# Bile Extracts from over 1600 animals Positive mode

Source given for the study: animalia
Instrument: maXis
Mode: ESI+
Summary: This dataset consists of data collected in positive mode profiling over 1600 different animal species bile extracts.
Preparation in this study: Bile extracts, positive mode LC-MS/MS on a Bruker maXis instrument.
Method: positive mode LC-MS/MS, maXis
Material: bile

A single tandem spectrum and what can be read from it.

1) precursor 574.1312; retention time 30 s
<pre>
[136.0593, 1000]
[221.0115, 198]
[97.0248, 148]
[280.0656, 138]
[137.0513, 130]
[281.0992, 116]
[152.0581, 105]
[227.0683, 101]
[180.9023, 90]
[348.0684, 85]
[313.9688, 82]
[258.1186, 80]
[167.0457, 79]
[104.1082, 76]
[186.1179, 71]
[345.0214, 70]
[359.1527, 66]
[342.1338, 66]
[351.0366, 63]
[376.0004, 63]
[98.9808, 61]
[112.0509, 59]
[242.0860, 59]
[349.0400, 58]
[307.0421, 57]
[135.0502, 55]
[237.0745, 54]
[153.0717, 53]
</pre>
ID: Likely formula C19H24N7O12P ([M+H]+, ion C19H25N7O12P+). (p = 0.72).
Chance of each structure for C19H24N7O12P [M+H]+: Nc1ncnc2c1ncn2C1OC(CO)C(OP(=O)(O)OCC2OC(n3ccc(=O)[nH]c3=O)C(O)C2O)C1O (0.39); Nc1ncnc2c1ncn2C1OC(CO)C(O)C1OP(=O)(O)OCC1OC(n2ccc(=O)[nH]c2=O)C(O)C1O (0.09); Uridylyladenosine, Nc1ncnc2c1ncn2C1OC(COP(=O)(O)OC2C(CO)OC(n3ccc(=O)[nH]c3=O)C2O)C(O)C1O (0.07); Nc1ncnc2c1ncn2C1OC(COP(=O)(O)OC2C(O)C(CO)OC2n2ccc(O)nc2=O)C(O)C1O (0.04); not listed (0.41)
